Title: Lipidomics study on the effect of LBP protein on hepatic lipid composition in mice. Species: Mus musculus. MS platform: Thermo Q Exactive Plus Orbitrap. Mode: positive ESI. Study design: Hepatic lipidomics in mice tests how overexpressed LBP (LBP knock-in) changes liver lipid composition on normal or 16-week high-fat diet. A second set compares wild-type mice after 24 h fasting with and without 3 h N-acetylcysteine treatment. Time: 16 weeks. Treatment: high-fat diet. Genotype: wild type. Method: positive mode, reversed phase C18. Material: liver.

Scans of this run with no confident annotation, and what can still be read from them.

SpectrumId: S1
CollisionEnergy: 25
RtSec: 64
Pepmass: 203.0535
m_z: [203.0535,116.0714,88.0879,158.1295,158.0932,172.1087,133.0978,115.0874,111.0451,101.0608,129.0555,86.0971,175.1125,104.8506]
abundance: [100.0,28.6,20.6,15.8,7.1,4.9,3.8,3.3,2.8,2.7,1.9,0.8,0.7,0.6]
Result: Ion formula probably C6H12NaO6+.

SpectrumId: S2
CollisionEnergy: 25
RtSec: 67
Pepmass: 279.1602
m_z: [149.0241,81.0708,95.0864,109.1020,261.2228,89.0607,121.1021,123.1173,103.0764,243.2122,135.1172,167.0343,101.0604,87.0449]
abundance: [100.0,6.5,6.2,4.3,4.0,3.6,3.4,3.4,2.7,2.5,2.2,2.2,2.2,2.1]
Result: C16H23O4+; most likely C16H22O4 as [M+H]+. No structure assigned. Estimated probability 1.00.
Peaks: m/z 149.0241 C8H5O3+; m/z 109.1020 C8H13+; m/z 95.0864 C7H11+; m/z 81.0708 C6H9+
Structure candidates for C16H22O4 [M+H]+, most likely first: Dibutyl phthalate, CCCCOC(=O)c1ccccc1C(=O)OCCCC 0.30; Diisobutyl phthalate, CC(C)COC(=O)c1ccccc1C(=O)OCC(C)C 0.06; di-sec-butyl phthalate, CCC(C)OC(=O)c1ccccc1C(=O)OC(C)CC 0.04; Dibutyl terephthalate, CCCCOC(=O)c1ccc(C(=O)OCCCC)cc1 0.04; something else 0.56

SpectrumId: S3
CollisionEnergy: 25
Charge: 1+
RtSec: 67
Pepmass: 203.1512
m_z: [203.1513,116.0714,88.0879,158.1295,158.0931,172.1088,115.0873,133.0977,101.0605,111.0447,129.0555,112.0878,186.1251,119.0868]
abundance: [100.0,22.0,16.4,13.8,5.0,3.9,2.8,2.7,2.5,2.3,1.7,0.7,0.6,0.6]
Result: Tentatively Symmetric dimethylarginine, CN=C(NC)NCCCC(N)C(=O)O (C8H18N4O2, [M+H]+). Likely class: Carboxylic acids and derivatives. Estimated probability 0.51.
Peaks: m/z 203.1513 precursor; m/z 172.1088 C7H14N3O2+ (CH5N lost); m/z 158.1295 C7H16N3O+ (CH3NO lost); m/z 158.0931 C6H12N3O2+ (C2H7N lost); m/z 133.0977 C5H13N2O2+ (C3H6N2 lost); m/z 116.0714 C5H10NO2+ (C3H9N3 lost); m/z 115.0873 C5H11N2O+ (C3H8N2O lost); m/z 111.0447 C6H7O2+ (C2H12N4 lost); m/z 101.0605 C5H9O2+; m/z 88.0879 C3H10N3+
Structure candidates for C8H18N4O2 [M+H]+, most likely first: Symmetric dimethylarginine, CN=C(NC)NCCCC(N)C(=O)O 0.51; N,N-dimethylarginine, [H]N=C(NCCCC(N)C(=O)O)N(C)C 0.12; something else 0.37

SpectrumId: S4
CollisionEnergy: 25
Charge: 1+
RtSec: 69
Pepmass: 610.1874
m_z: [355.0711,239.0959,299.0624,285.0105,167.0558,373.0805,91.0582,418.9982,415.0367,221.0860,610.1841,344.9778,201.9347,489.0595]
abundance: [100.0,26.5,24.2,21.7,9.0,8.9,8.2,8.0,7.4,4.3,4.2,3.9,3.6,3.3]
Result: Likely siloxane background ion. Estimated probability 0.95.

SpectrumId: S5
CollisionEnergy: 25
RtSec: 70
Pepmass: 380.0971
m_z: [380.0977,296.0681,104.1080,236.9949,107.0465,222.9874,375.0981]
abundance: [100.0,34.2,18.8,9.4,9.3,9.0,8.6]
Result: The ion is C12H23KNO10+. Another ion of the same compound would help confirm this.

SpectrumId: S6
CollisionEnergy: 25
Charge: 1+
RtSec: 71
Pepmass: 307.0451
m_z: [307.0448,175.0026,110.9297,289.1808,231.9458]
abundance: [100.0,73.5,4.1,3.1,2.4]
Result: Tentatively Inosine, O=c1nc[nH]c2c1ncn2C1OC(CO)C(O)C1O or a related isomer (C10H12N4O5, [M+K]+). Another ion of the same compound would help confirm this. Estimated probability 0.58.
Peaks: m/z 307.0448 precursor; m/z 175.0026 C5H4KN4O+

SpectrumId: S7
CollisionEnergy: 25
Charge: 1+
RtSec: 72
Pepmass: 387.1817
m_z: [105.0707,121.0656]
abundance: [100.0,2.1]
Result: Ion formula probably C22H27O6+. Estimated probability 0.86.
Peaks: m/z 105.0707 C8H9+

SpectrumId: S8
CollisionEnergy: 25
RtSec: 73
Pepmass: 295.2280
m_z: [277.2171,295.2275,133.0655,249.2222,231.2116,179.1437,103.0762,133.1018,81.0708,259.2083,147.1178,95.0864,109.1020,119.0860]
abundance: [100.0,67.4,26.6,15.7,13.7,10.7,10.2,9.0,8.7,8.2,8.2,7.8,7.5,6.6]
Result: The ion is C18H31O3+.

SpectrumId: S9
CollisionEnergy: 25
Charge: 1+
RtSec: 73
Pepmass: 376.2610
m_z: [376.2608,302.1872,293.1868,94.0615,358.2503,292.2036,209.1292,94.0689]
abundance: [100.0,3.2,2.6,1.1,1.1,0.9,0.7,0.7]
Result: The ion is C21H34N3O3+. This scan alone may not settle the call.

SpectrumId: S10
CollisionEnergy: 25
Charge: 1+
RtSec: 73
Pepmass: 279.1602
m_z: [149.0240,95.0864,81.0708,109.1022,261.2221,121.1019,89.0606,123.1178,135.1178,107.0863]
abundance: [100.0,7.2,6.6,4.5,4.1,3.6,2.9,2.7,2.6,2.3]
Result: C16H23O4+; most likely C16H22O4 as [M+H]+. No structure assigned. Likely class: Benzene and substituted derivatives. Estimated probability 0.96. The spectrum may be mixed.
Peaks: m/z 149.0240 C8H5O3+; m/z 109.1022 C8H13+; m/z 95.0864 C7H11+; m/z 81.0708 C6H9+
Structure candidates for C16H22O4 [M+H]+, most likely first: Dibutyl phthalate, CCCCOC(=O)c1ccccc1C(=O)OCCCC 0.30; Diisobutyl phthalate, CC(C)COC(=O)c1ccccc1C(=O)OCC(C)C 0.07; MEHP, CCCCC(CC)COC(=O)c1ccccc1C(=O)O 0.05; something else 0.58

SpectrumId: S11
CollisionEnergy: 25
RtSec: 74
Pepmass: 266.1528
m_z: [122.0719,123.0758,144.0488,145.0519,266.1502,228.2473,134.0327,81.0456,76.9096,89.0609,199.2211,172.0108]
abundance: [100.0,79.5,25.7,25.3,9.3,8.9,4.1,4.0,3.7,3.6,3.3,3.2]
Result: The ion is C13H25KNO2+. Another ion of the same compound would help confirm this.

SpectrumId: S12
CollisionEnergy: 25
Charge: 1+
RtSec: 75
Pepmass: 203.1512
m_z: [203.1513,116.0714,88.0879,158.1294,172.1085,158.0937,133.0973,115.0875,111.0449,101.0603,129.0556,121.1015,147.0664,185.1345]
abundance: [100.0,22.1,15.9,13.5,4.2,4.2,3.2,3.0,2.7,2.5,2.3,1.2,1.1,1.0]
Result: Tentatively Symmetric dimethylarginine, CN=C(NC)NCCCC(N)C(=O)O (C8H18N4O2, [M+H]+). Estimated probability 0.50.
Peaks: m/z 203.1513 precursor; m/z 172.1085 C7H14N3O2+ (CH5N lost); m/z 158.1294 C7H16N3O+ (CH3NO lost); m/z 158.0937 C6H12N3O2+ (C2H7N lost); m/z 133.0973 C5H13N2O2+ (C3H6N2 lost); m/z 116.0714 C5H10NO2+ (C3H9N3 lost); m/z 115.0875 C5H11N2O+ (C3H8N2O lost); m/z 111.0449 C6H7O2+ (C2H12N4 lost); m/z 101.0603 C5H9O2+; m/z 88.0879 C3H10N3+
Structure candidates for C8H18N4O2 [M+H]+, most likely first: Symmetric dimethylarginine, CN=C(NC)NCCCC(N)C(=O)O 0.50; N,N-dimethylarginine, [H]N=C(NCCCC(N)C(=O)O)N(C)C 0.12; something else 0.38

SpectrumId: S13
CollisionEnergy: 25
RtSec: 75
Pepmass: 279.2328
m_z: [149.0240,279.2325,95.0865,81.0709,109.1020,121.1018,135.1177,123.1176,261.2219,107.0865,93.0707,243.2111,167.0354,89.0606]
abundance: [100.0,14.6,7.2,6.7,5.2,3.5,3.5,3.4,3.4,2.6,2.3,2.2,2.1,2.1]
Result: The ion is C18H31O2+. Some main peaks are unassigned, so the spectrum may be mixed. The spectrum may be mixed.

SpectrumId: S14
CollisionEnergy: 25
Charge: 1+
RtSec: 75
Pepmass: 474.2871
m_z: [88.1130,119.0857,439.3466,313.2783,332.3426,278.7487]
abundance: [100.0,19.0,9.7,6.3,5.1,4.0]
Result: Ion formula probably C27H40NO6+. This scan alone may not settle the call. Estimated probability 0.89.
Peaks: m/z 119.0857 C9H11+; m/z 88.1130 C5H14N+

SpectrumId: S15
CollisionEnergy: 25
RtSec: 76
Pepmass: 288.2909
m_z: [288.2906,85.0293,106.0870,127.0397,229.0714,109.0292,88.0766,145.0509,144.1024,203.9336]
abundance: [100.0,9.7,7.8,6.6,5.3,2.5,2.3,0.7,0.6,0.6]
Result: The ion is C17H38NO2+.

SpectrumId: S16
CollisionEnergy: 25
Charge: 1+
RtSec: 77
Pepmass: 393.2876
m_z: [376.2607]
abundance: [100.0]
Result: Ion formula probably C21H37N4O3+. This scan alone may not settle the call.

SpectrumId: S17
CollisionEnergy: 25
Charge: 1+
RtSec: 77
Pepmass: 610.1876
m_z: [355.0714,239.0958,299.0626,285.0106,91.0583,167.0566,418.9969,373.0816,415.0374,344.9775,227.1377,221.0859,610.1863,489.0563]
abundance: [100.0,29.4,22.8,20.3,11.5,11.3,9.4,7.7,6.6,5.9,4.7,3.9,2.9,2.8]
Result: Likely siloxane background ion. Estimated probability 0.95.

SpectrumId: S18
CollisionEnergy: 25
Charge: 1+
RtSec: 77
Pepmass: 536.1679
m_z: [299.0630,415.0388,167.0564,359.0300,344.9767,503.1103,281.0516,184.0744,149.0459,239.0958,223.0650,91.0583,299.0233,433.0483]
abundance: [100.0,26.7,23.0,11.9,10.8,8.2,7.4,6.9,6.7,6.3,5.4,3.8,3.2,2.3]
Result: Likely siloxane background ion. Estimated probability 0.95.

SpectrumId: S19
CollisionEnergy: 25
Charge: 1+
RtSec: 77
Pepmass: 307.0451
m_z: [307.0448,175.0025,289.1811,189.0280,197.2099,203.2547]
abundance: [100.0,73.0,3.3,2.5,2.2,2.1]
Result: Mass differences fit C5H8O4 to 175.0025. Tentative formulas, best first: C8H12N4O7P+ (score 0.58, explains 68%). Top candidate: [M+H]+ of C8H11N4O7P. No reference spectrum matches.

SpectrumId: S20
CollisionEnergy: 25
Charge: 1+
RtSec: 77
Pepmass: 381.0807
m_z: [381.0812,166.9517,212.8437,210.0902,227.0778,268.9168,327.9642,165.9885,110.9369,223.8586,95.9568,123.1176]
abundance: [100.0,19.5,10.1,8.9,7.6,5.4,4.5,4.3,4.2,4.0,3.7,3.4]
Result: Likely inorganic or metal-containing ion. Estimated probability 0.65.

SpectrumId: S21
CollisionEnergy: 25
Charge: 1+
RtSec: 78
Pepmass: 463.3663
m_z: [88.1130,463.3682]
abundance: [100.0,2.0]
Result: Small ions: 88.1130 C5H14N+. Tentative formulas, best first: C26H47N4O3+ (score 0.53, explains 60%). Top candidate: [M+H]+ of C26H46N4O3. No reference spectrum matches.

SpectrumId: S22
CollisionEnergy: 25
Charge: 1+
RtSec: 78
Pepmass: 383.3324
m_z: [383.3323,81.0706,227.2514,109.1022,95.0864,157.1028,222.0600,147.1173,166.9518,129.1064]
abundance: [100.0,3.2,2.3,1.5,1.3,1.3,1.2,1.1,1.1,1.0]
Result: Ion formula probably C27H43O+. Estimated probability 0.88.
Peaks: m/z 383.3323 precursor; m/z 157.1028 C12H13+; m/z 147.1173 C11H15+; m/z 109.1022 C8H13+; m/z 95.0864 C7H11+; m/z 81.0706 C6H9+
Structure candidates, most likely first: 3,5-cholestadien-7-one, CC(C)CCCC(C)C1CCC2C3C(=O)C=C4C=CCCC4(C)C3CCC12C as [M+H]+ 0.18; 7-Oxocholesterol, CC(C)CCCC(C)C1CCC2C3C(=O)C=C4CC(O)CCC4(C)C3CCC12C as [M+H-H2O]+ 0.10; CC(C)CCCC(C)C1CCC2C3C(C=O)=C4C=CCCC4(C)C3CCC12C as [M+H]+ 0.09; something else 0.63

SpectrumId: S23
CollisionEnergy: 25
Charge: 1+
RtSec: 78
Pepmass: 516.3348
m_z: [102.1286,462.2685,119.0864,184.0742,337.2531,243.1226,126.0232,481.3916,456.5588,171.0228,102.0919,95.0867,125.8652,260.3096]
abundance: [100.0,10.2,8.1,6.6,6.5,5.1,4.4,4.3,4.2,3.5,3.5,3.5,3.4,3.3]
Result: Small ions: 119.0864 C9H11+, 102.1286 C6H16N+. Formula: undetermined. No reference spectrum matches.

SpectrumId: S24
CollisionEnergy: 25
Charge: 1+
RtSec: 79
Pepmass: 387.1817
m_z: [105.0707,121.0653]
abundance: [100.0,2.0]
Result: Ion formula probably C22H27O6+. Estimated probability 0.86.
Peaks: m/z 105.0707 C8H9+

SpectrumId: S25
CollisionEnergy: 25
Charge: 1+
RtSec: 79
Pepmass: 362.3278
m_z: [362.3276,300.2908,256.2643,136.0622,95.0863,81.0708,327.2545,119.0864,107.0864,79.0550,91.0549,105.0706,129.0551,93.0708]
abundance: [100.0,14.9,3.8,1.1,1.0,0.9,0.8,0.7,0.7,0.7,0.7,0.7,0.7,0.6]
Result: The ion is C20H44NO4+. This scan alone may not settle the call.

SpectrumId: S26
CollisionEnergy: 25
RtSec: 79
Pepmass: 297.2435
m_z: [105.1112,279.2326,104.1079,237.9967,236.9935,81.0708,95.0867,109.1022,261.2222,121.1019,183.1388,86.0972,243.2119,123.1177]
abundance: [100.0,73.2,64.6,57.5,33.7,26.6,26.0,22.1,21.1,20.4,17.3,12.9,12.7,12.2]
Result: Small ions: 123.1177 C9H15+, 121.1019 C9H13+, 109.1022 C8H13+, 104.1079 C5H14NO+, 95.0867 C7H11+, 86.0972 C5H12N+, 81.0708 C6H9+. Formula: undetermined. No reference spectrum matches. The spectrum may be mixed.

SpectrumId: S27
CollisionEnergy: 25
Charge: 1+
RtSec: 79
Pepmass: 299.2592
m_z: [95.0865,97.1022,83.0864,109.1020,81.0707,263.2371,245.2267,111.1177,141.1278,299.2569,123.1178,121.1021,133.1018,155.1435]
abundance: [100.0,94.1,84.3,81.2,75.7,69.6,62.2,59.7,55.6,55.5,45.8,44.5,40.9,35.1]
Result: Small ions: 123.1178 C9H15+, 111.1177 C8H15+, 109.1020 C8H13+, 97.1022 C7H13+, 95.0865 C7H11+, 83.0864 C6H11+, 81.0707 C6H9+. Formula: undetermined. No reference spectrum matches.

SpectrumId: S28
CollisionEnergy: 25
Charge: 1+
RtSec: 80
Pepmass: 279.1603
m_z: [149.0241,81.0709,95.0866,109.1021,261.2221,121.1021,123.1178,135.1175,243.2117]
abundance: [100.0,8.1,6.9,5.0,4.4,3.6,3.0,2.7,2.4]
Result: C16H23O4+; most likely C16H22O4 as [M+H]+. No structure assigned. Estimated probability 0.96.
Peaks: m/z 149.0241 C8H5O3+; m/z 109.1021 C8H13+; m/z 95.0866 C7H11+; m/z 81.0709 C6H9+
Structure candidates for C16H22O4 [M+H]+, most likely first: Dibutyl phthalate, CCCCOC(=O)c1ccccc1C(=O)OCCCC 0.30; Diisobutyl phthalate, CC(C)COC(=O)c1ccccc1C(=O)OCC(C)C 0.07; MEHP, CCCCC(CC)COC(=O)c1ccccc1C(=O)O 0.05; something else 0.58

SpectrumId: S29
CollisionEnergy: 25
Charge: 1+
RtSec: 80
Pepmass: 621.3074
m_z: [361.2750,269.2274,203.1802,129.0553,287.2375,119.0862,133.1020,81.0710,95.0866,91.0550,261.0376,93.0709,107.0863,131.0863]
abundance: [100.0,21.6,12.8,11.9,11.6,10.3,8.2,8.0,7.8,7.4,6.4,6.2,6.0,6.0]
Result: The ion is C29H50O12P+.
